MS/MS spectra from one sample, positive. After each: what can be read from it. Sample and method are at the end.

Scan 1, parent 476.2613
70.0655:51[C4H8N+] 72.0809:49[C4H10N+] 86.0966:38 110.0714:251[C5H8N3+] 136.0869:78[C7H10N3+] 141.1019:46[C7H13N2O+] 166.0610:176[C7H8N3O2+] 169.0971:55[C8H13N2O2+] 169.1339:37 181.1088:179[C8H13N4O+] 191.0919:41 192.0766:261[C9H10N3O2+] 209.1033:999[C9H13N4O2+] 219.0877:159[C10H11N4O2+] 237.0986:112[C10H13N4O3+] 262.1296:102[C12H16N5O2+] 268.1663:35 280.1402:571[C12H18N5O3+] 280.1690:42 334.1505:221[C15H20N5O4+] 448.2671:56[C21H34N7O4+ (CO lost)] 476.2573:82[precursor]
Interpretation: C22H34N7O5+; most likely C22H33N7O5 as [M+H]+. No structure assigned. Class: Carboxylic acids and derivatives. Retention 1.5 min.
Candidates for C22H33N7O5 [M+H]+, with the chance of each: CC1NC(=O)C(Cc2cnc[nH]2)NC(=O)CN(C)C(=O)C(C(C)C)NC(=O)C2CCCN2C1=O (in silico), p=0.07; CC1NC(=O)C(C(C)C)NC(=O)C2CCCN2C(=O)C(C)NC(=O)C(Cc2cnc[nH]2)NC1=O (in silico), p=0.04; something else, p=0.89

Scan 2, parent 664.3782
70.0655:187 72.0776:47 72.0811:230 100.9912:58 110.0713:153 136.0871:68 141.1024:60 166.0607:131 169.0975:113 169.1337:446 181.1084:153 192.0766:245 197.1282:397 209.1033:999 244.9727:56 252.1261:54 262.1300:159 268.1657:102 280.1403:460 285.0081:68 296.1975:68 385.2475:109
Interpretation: Low-mass fragments fit 169.1337 C9H17N2O+, 169.0975 C8H13N2O2+, 166.0607 C7H8N3O2+, 141.1024 C7H13N2O+, 136.0871 C7H10N3+, 110.0713 C5H8N3+, 72.0811 C4H10N+, 70.0655 C4H8N+. Possible markers: 110.0713 (histidine immonium), 70.0655 (proline immonium). Retention 1.5 min.

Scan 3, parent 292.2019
60.0449:100[C2H6NO+] 72.0811:91[C4H10N+] 86.0965:47[C5H12N+] 100.0756:100[C5H10NO+] 105.0335:194[C7H5O+] 110.0711:33 114.0912:42[C6H12NO+] 115.0501:35 129.1024:30 130.0652:37 132.0807:53[C9H10N+] 146.0599:91[C9H8NO+] 147.0442:63[C9H7O2+] 156.0768:54[C6H10N3O2+] 162.0913:999[C10H12NO+] 163.0410:50 188.0706:525 204.1018:96[C12H14NO2+ (C4H12N2 lost)] 205.0970:218[C11H13N2O2+ (C5H13N lost)] 246.1240:65 275.1750:43[C16H23N2O2+ (NH3 lost)] 292.2017:621[precursor]
Interpretation: Ion formula probably C16H26N3O2+. Retention 1.6 min.
Candidates for C16H25N3O2 [M+H]+, with the chance of each: CC(=O)NCCCCNCCCNC(=O)c1ccccc1 (in silico), p=0.13; CC(=O)NCCCNCCCCNC(=O)c1ccccc1 (in silico), p=0.05; something else, p=0.82

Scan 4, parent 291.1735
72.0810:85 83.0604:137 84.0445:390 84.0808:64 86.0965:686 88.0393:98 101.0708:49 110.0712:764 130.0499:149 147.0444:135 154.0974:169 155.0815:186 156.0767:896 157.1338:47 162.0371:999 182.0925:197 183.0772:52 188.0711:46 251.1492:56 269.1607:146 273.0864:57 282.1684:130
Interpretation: Low-mass fragments fit 130.0499 C5H8NO3+, 88.0393 C3H6NO2+, 86.0965 C5H12N+, 84.0808 C5H10N+, 84.0445 C4H6NO+, 83.0604 C4H7N2+, 72.0810 C4H10N+. Possible markers: 86.0965 (leucine or isoleucine immonium), 84.0445 (glutamate or glutamine fragment). Retention 1.6 min.

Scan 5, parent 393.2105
66.0022:30 70.0655:76[C4H8N+] 71.0556:30 72.0809:44[C4H10N+] 84.0807:68[C5H10N+] 86.0965:114[C5H12N+] 103.0390:56[C4H7O3+] 111.0448:35[C6H7O2+] 129.1017:105[C6H13N2O+] 134.0000:36 138.0528:62[C5H9NNaO2+] 144.0807:183[C10H10N+] 183.0734:238[C6H12N2NaO3+] 188.0713:105[C11H10NO2+] 205.0968:65[C11H13N2O2+] 219.0701:30[C4H12N4NaO5+] 229.0612:84 280.1268:619[C11H19N3NaO4+] 320.1512:41 353.9247:38 359.3359:32 393.2102:999[precursor]
Interpretation: Ion formula probably C17H30N4NaO5+. Retention 1.6 min.

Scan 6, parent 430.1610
60.0449:112[C2H6NO+] 72.0810:39 84.0808:64[C5H10N+] 86.0966:145[C5H12N+] 119.0728:52 129.1024:91[C6H13N2O+] 135.0681:56 252.1029:43[C16H14NO2+] 269.1286:229[C16H17N2O2+] 270.1131:140[C16H16NO3+] 280.0971:40 293.1292:67[C18H17N2O2+] 298.1072:67[C17H16NO4+] 311.1392:47[C18H19N2O3+] 315.1338:422[C17H19N2O4+] 339.1340:173[C19H19N2O4+ (C2H5NO3 lost)] 357.1445:43[C19H21N2O5+ (C2H3NO2 lost)] 367.1284:119[C20H19N2O5+ (CH5NO2 lost)] 385.1394:999[C20H21N2O6+ (CH3NO lost)] 412.1490:88[C21H22N3O6+ (H2O lost)] 413.1353:41[C21H21N2O7+ (NH3 lost)] 430.1611:167[precursor]
Interpretation: Tentatively NC1Cc2ccc(O)c(c2)Oc2ccc(cc2)CC(C(=O)O)NC(=O)C(CO)NC1=O or a related isomer (C21H23N3O7, [M+H]+). Retention 1.6 min.
Candidates for C21H23N3O7 [M+H]+, with the chance of each: NC1Cc2ccc(O)c(c2)Oc2ccc(cc2)CC(C(=O)O)NC(=O)C(CO)NC1=O, p=0.53; NC1Cc2cc(ccc2O)-c2ccc(O)c(c2)CC(C(=O)O)NC(=O)C(CO)NC1=O, p=0.08; something else, p=0.39

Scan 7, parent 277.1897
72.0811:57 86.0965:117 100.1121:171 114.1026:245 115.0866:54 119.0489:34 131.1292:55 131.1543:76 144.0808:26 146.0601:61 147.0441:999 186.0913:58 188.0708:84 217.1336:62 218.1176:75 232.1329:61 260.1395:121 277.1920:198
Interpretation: Low-mass fragments fit 131.1543 C7H19N2+, 131.1292 C5H15N4+, 115.0866 C5H11N2O+, 114.1026 C5H12N3+, 100.1121 C6H14N+, 86.0965 C5H12N+, 72.0811 C4H10N+. Retention 1.7 min.

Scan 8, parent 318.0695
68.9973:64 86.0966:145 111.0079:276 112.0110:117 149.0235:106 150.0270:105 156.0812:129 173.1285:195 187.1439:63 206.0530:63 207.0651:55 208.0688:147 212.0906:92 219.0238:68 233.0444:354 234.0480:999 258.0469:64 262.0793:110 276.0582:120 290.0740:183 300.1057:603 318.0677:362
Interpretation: Neutral losses: CO to 290.0740, C2H2O to 276.0582. Low-mass fragments fit 111.0079 C5H3O3+, 86.0966 C5H12N+. Retention 1.7 min.

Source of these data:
Source given for the study: environmental samples
Acquired on: Q Exactive
Preparation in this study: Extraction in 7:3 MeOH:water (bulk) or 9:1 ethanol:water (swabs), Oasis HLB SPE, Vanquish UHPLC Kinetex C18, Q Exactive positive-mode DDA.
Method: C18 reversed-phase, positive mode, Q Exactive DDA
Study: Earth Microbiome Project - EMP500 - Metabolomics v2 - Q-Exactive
